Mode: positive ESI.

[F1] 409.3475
+++ 30-100% | 409.3489 [precursor],71.0859 [C5H11+]
++ 10-30% | 391.3384,81.0701 [C6H9+],107.0856 [C8H11+],159.1169 [C12H15+],95.0858 [C7H11+],109.1016 [C8H13+],57.0704 [C4H9+],85.1013 [C6H13+]
What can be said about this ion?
Ion formula probably C29H45O+. Another ion of the same compound would help confirm this. Confidence 0.76. Retention 7.5 min.

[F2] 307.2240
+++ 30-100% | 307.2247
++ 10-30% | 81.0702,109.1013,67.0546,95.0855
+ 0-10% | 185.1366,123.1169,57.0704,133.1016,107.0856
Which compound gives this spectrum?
Small ions: 123.1169 C9H15+, 109.1013 C8H13+, 107.0856 C8H11+, 95.0855 C7H11+, 81.0702 C6H9+, 67.0546 C5H7+, 57.0704 C4H9+. Formula: undetermined. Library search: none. Retention 7.5 min.

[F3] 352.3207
+++ 30-100% | 81.0701 [C6H9+],95.0856 [C7H11+],335.2946 [C22H39O2+ loss of NH3],109.1012 [C8H13+],67.0547 [C5H7+]
++ 10-30% | 123.1167 [C9H15+],57.0704 [C4H9+],71.0858 [C5H11+],69.0702 [C5H9+],137.1325 [C10H17+]
What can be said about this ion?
A weak lead: FA 22:3, C22H38O2, [M+NH4]+. Confidence 0.50. Retention 7.5 min.

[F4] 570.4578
+++ 30-100% | 89.0598 [C4H9O2+],133.0860 [C6H13O3+]
++ 10-30% | 57.0704 [C4H9+],71.0859 [C5H11+],177.1120 [C8H17O4+],85.1015 [C6H13+]
+ 0-10% | 69.0703,87.0443
What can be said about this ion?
Tentatively CCCCCCCCCCCCCOCCOCCOCCOCCOCCOCCOCCOCCO or a related isomer (C29H60O9, [M+NH4]+). Confidence 0.52. Retention 7.5 min.
Chance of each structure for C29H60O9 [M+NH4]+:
CCCCCCCCCCCCCOCCOCCOCCOCCOCCOCCOCCOCCO: 41%
CC(C)CCCCCCCCCCOCCOCCOCCOCCOCCOCCOCCOCCO: 10%
not listed: 49%

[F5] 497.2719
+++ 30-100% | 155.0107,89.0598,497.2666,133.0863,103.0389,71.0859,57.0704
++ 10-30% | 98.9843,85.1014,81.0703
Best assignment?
Small ions: 133.0863 C6H13O3+, 103.0389 C4H7O3+, 89.0598 C4H9O2+, 85.1014 C6H13+, 81.0703 C6H9+, 71.0859 C5H11+, 57.0704 C4H9+. Candidate ion formulas, none certain: C24H42NaO9+ (score 0.30, explains 96%). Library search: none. Retention 7.5 min.

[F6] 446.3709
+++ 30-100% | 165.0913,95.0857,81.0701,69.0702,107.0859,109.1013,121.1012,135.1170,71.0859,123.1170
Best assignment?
Ion formula probably C29H49O3+. What was isolated is the M+1 isotope of that ion. Confidence 0.83. Retention 7.6 min.

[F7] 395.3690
+++ 30-100% | 395.3687 [precursor],89.0598,145.1013 [C11H13+],159.1170 [C12H15+],81.0701 [C6H9+],195.1230,133.1011 [C10H13+],133.0861,95.0856 [C7H11+],147.1170 [C11H15+]
What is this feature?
Ion formula probably C29H47+. Confidence 0.57. Retention 7.6 min.

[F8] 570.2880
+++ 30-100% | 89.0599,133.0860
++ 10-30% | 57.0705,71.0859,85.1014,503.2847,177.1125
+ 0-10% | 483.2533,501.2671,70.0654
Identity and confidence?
Small ions: 133.0860 C6H13O3+, 89.0599 C4H9O2+, 85.1014 C6H13+, 71.0859 C5H11+, 70.0654 C4H8N+, 57.0705 C4H9+. Formula: undetermined. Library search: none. Retention 7.6 min.

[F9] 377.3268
+++ 30-100% | 89.0599,133.0861,195.1230 [C8H19O5+]
++ 10-30% | 71.0860 [C5H11+],57.0704 [C4H9+],85.1015 [C6H13+],107.0704 [C4H11O3+]
+ 0-10% | 151.0967 [C6H15O4+],177.1125
Which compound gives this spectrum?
Tentatively 2-[2-[2-(2-tridecoxyethoxy)ethoxy]ethoxy]ethanol, CCCCCCCCCCCCCOCCOCCOCCOCCO or a related isomer (C21H44O5, [M+H]+). Confidence 0.58. Retention 7.6 min.
Chance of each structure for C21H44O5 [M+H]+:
2-[2-[2-(2-tridecoxyethoxy)ethoxy]ethoxy]ethanol, CCCCCCCCCCCCCOCCOCCOCCOCCO: 58%
not listed: 42%

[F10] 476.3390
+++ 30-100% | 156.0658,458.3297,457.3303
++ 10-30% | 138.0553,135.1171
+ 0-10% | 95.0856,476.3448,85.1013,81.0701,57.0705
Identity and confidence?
Precursor loses H2O to 458.3297. Small ions: 156.0658 C7H10NO3+, 138.0553 C7H8NO2+, 135.1171 C10H15+, 95.0856 C7H11+, 85.1013 C6H13+, 81.0701 C6H9+, 57.0705 C4H9+. Formula: undetermined. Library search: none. Retention 7.6 min.

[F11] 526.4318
+++ 30-100% | 89.0599,133.0861,71.0858 [C5H11+]
++ 10-30% | 57.0704 [C4H9+],177.1127
+ 0-10% | 85.1013 [C6H13+],69.0704 [C5H9+],248.7182,227.2026,87.0443 [C4H7O2+]
Best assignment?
Tentatively CCCCCCCCCCCCCOCCOCCOCCOCCOCCOCCOCCO or a related isomer (C27H56O8, [M+NH4]+). Confidence 0.69. Retention 7.6 min.
Chance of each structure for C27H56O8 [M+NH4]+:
CCCCCCCCCCCCCOCCOCCOCCOCCOCCOCCOCCO: 69%
CC(C)CCCCCCCCCCOCCOCCOCCOCCOCCOCCOCCO: 4%
not listed: 27%

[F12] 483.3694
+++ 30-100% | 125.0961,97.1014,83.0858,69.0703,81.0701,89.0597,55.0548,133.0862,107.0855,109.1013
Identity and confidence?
Candidate ion formulas, none certain: C28H51O6+ (score 0.56, explains 100%). If right, neutral C28H50O6, [M+H]+. If C28H51O6+: assigned ions: 125.0961 C8H13O+, 109.1013 C8H13+, 107.0855 C8H11+, 97.1014 C7H13+, 83.0858 C6H11+, 81.0701 C6H9+, 69.0703 C5H9+, 55.0548 C4H7+. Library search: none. Retention 7.7 min.

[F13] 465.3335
+++ 30-100% | 465.3349 [precursor]
++ 10-30% | 89.0599
+ 0-10% | 71.0860 [C5H11+],133.0858,57.0704 [C4H9+],85.1014 [C6H13+],149.0600 [C9H9O2+],69.0703 [C5H9+],177.1120,283.2270 [C17H31O3+]
Best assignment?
Ion formula probably C29H46NaO3+. A better scan would help confirm this. Confidence 0.78. Retention 7.7 min.
Chance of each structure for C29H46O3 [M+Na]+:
Testosterone decanoate, CCCCCCCCCC(=O)OC1CCC2C3CCC4=CC(=O)CCC4(C)C3CCC12C: 6%
CC(=O)Oc1cc(C)c2c(c1)C=CC(C)(CCCC(C)CCCC(C)CCCC(C)C)O2: 3%
Nandrolone undecanoate, CCCCCCCCCCC(=O)OC1CCC2C3CCC4=CC(=O)CCC4C3CCC12C: 3%
not listed: 88%

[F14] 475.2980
+++ 30-100% | 251.0470 [C12H12O4P+],363.1726 [C20H28O4P+],307.1094 [C16H20O4P+]
++ 10-30% | 57.0704 [C4H9+],419.2354 [C24H36O4P+ loss of C4H8],364.1763
+ 0-10% | 252.0501,308.1134,429.3386
Identity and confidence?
Likely formula C28H43O4P ([M+H]+, ion C28H44O4P+). Confidence 0.90. Retention 7.7 min.
Chance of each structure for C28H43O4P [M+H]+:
bis(2,4-ditert-butylphenyl) hydrogen phosphate, CC(C)(C)c1ccc(OP(=O)(O)Oc2ccc(C(C)(C)C)cc2C(C)(C)C)c(C(C)(C)C)c1: 30%
bis(2,6-ditert-butylphenyl) hydrogen phosphate, CC(C)(C)c1cccc(C(C)(C)C)c1OP(=O)(O)Oc1c(C(C)(C)C)cccc1C(C)(C)C: 7%
CC(C)(C)CC(C)(C)c1ccc(OP(=O)(O)Oc2ccc(C(C)(C)CC(C)(C)C)cc2)cc1: 4%
bis(3,5-ditert-butylphenyl) hydrogen phosphate, CC(C)(C)c1cc(OP(=O)(O)Oc2cc(C(C)(C)C)cc(C(C)(C)C)c2)cc(C(C)(C)C)c1: 3%
not listed: 56%

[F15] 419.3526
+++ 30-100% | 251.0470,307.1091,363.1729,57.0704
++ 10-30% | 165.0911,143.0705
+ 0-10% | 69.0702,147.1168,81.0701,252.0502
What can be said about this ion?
Ion formula C27H47O3+; adduct and structure open. A better scan would help confirm this. Much of the strong signal is not assigned to this ion. Retention 7.7 min.

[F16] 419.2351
+++ 30-100% | 251.0470 [C12H12O4P+],307.1091 [C16H20O4P+],363.1726 [C20H28O4P+ loss of C4H8]
++ 10-30% | 57.0704 [C4H9+]
+ 0-10% | 308.1125,81.0701 [C6H9+],364.1763,252.0506,95.0858
Identity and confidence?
Tentatively CC(C)(C)c1ccc(OP(=O)(O)Oc2ccccc2C(C)(C)C)c(C(C)(C)C)c1 or a related isomer (C24H35O4P, [M+H]+). Confidence 0.50. Retention 7.7 min.
Chance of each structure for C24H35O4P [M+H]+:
CC(C)(C)c1ccc(OP(=O)(O)Oc2ccccc2C(C)(C)C)c(C(C)(C)C)c1: 22%
CC(C)(C)c1ccc(OP(=O)(O)Oc2ccc(C(C)(C)C)cc2C(C)(C)C)cc1 (in silico): 5%
not listed: 73%

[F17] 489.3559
+++ 30-100% | 471.3451 [C28H48NaO4+ loss of H2O],489.3578 [precursor]
++ 10-30% | 472.3489
Best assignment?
Ion formula probably C28H50NaO5+. Confidence 0.62. Retention 7.8 min.

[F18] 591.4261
+++ 30-100% | 411.3627 [C29H47O+]
++ 10-30% | 81.0701 [C6H9+],412.3660
+ 0-10% | 429.3734 [C29H49O2+],95.0856,157.1015
What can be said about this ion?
Tentatively CCC(CCC(C)C1CCC2C3C(=O)C=C4CC(OC5OC(CO)C(O)C(O)C5O)CCC4(C)C3CCC12C)C(C)C or a related isomer (C35H58O7, [M+H]+). Likely class: Steroids and steroid derivatives. Confidence 0.67. Retention 7.8 min.
Chance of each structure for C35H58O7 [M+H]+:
CCC(CCC(C)C1CCC2C3C(=O)C=C4CC(OC5OC(CO)C(O)C(O)C5O)CCC4(C)C3CCC12C)C(C)C: 67%
not listed: 33%

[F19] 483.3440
+++ 30-100% | 483.3451 [precursor]
++ 10-30% | 89.0598
+ 0-10% | 133.0858,57.0704 [C4H9+],121.0649 [C8H9O+],71.0858 [C5H11+],83.0856 [C6H11+],95.0855 [C7H11+],406.6909,420.0446
Best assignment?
Ion formula probably C29H48NaO4+. Another ion of the same compound would help confirm this. Confidence 0.73. Retention 7.8 min.

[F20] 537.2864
+++ 30-100% | 537.2870 [precursor]
++ 10-30% | 89.0600,509.2912 [C32H37N4O2+ loss of CO],71.0859 [C5H11+]
+ 0-10% | 57.0705 [C4H9+],87.0445 [C4H7O2+],435.2614,215.1282,187.0977 [C10H11N4+],215.8432
Identity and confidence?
Ion formula probably C33H37N4O3+. A better scan would help confirm this. Confidence 0.78. Retention 7.8 min.

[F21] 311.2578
+++ 30-100% | 169.1225 [C10H17O2+],57.0704 [C4H9+],81.0701 [C6H9+],127.1120 [C8H15O+],279.2318 [C18H31O2+ loss of CH4O],109.1013 [C8H13+],95.0857 [C7H11+],67.0547 [C5H7+]
++ 10-30% | 123.1169 [C9H15+],135.1169 [C10H15+]
Identity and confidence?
Likely the lipid FA 18:2;O methyl ester (C19H34O3, [M+H]+). Confidence 0.75. Retention 7.8 min.

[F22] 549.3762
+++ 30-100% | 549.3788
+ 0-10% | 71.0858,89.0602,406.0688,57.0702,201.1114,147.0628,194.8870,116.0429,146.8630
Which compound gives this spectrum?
Likely CCCCCCCCCCCCCCCCCC(=O)OCC1OC2OC(C)(C)OC2C2OC(C)(C)OC12 or a close isomer (C30H54O7, [M+Na]+). Retention 7.8 min.

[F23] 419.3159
+++ 30-100% | 251.0472,287.2736 [C21H35+],147.1169 [C11H15+],307.1099,133.1015 [C10H13+],363.1741,69.0703 [C5H9+],57.0704 [C4H9+],95.0856 [C7H11+],175.1484 [C13H19+]
What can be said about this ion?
Ion formula C26H43O4+; adduct and structure open. Confidence 0.99. Retention 7.9 min.

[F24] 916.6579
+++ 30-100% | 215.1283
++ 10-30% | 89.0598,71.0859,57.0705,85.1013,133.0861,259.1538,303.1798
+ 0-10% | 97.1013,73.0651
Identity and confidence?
Small ions: 133.0861 C6H13O3+, 97.1013 C7H13+, 89.0598 C4H9O2+, 85.1013 C6H13+, 71.0859 C5H11+, 57.0705 C4H9+. Formula: undetermined. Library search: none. Retention 7.9 min.

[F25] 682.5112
+++ 30-100% | 201.1125 [C10H17O4+]
++ 10-30% | 289.1640 [C14H25O6+],57.0704 [C4H9+],89.0598 [C4H9O2+],245.1385 [C12H21O5+],71.0859 [C5H11+],85.1014 [C6H13+],215.1280 [C11H19O4+]
+ 0-10% | 183.1024 [C10H15O3+],133.0862 [C6H13O3+]
Best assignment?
Ion formula probably C35H72NO11+. Confidence 0.58. Retention 7.9 min.

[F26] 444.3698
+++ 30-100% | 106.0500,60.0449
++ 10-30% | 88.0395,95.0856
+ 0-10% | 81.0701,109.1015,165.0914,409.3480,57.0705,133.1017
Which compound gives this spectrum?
Candidate ion formulas, none certain: C25H50NO5+ (score 0.50, explains 86%). If C25H50NO5+: fragment formulas: 165.0914 C10H13O2+, 109.1015 C8H13+, 95.0856 C7H11+, 81.0701 C6H9+. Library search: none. Retention 7.9 min.

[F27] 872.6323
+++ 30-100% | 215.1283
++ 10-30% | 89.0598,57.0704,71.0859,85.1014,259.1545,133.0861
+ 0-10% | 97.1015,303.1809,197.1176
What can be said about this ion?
Small ions: 133.0861 C6H13O3+, 97.1015 C7H13+, 89.0598 C4H9O2+, 85.1014 C6H13+, 71.0859 C5H11+, 57.0704 C4H9+. Formula: undetermined. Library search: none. Retention 7.9 min.

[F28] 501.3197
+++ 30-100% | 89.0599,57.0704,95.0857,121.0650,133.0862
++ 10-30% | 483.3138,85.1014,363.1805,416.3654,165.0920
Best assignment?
Small ions: 133.0862 C6H13O3+, 121.0650 C8H9O+, 95.0857 C7H11+, 89.0599 C4H9O2+, 85.1014 C6H13+, 57.0704 C4H9+. Formula: undetermined. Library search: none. Retention 7.9 min.

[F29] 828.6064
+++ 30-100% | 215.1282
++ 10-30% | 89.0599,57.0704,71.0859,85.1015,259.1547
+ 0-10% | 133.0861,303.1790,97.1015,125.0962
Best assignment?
Small ions: 133.0861 C6H13O3+, 89.0599 C4H9O2+, 85.1015 C6H13+, 71.0859 C5H11+, 57.0704 C4H9+. Formula: undetermined. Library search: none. Retention 7.9 min.

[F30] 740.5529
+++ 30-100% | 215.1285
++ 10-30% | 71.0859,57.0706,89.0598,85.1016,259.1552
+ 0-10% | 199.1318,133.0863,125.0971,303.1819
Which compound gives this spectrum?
Small ions: 133.0863 C6H13O3+, 89.0598 C4H9O2+, 85.1016 C6H13+, 71.0859 C5H11+, 57.0706 C4H9+. Formula: undetermined. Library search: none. Retention 7.9 min.

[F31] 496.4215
+++ 30-100% | 89.0598,71.0858 [C5H11+],133.0860,57.0704 [C4H9+],103.0755 [C5H11O2+]
++ 10-30% | 59.0497 [C3H7O+],85.1013 [C6H13+],177.1125,83.0857 [C6H11+],441.2131
What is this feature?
Tentatively 3,6,9,12,15,18-Hexaoxadotriacontan-1-ol, CCCCCCCCCCCCCCOCCOCCOCCOCCOCCOCCO or a related isomer (C26H54O7, [M+NH4]+). Likely class: Organooxygen compounds. Confidence 0.56. Retention 7.9 min.
Chance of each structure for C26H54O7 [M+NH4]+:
3,6,9,12,15,18-Hexaoxadotriacontan-1-ol, CCCCCCCCCCCCCCOCCOCCOCCOCCOCCOCCO: 56%
not listed: 44%

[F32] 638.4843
+++ 30-100% | 201.1123 [C10H17O4+]
++ 10-30% | 289.1649 [C14H25O6+],245.1386 [C12H21O5+],71.0859 [C5H11+],57.0704 [C4H9+],89.0599 [C4H9O2+]
+ 0-10% | 85.1014 [C6H13+],83.0859 [C6H11+],215.1278 [C11H19O4+],133.0860 [C6H13O3+]
What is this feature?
Ion formula probably C33H68NO10+. Confidence 0.54. Retention 7.9 min.

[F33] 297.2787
+++ 30-100% | 69.0703 [C5H9+],247.2418 [C18H31+ loss of CH6O2],83.0857 [C6H11+],97.1014 [C7H13+],95.0855 [C7H11+],57.0704 [C4H9+],81.0702 [C6H9+],135.1171 [C10H15+],265.2526 [C18H33O+ loss of CH4O],71.0859 [C5H11+]
Annotation?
A weak lead: FA 18:1 methyl ester, C19H36O2, [M+H]+. Confidence 0.65. Retention 7.9 min.

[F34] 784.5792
+++ 30-100% | 215.1282 [C11H19O4+]
++ 10-30% | 89.0598 [C4H9O2+],71.0858 [C5H11+],57.0704 [C4H9+],85.1014 [C6H13+],259.1547 [C13H23O5+]
+ 0-10% | 133.0859 [C6H13O3+],125.0963 [C8H13O+],197.1174 [C11H17O3+],97.1011 [C7H13+]
Annotation?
Ion formula probably C40H82NO13+. Confidence 0.50. Retention 7.9 min.

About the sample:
Sample origin: Homo sapiens
Instrument: Q Exactive
Study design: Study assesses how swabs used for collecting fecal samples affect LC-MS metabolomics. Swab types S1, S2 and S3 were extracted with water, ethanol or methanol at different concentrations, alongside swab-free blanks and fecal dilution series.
Sample metadata: material: feces; extract: 50% methanol; swab type: S3; method: C18 RP-UHPLC Q Exactive positive
Data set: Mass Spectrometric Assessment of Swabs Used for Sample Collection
Keywords: Swab, metabolomics, GNPS, feces
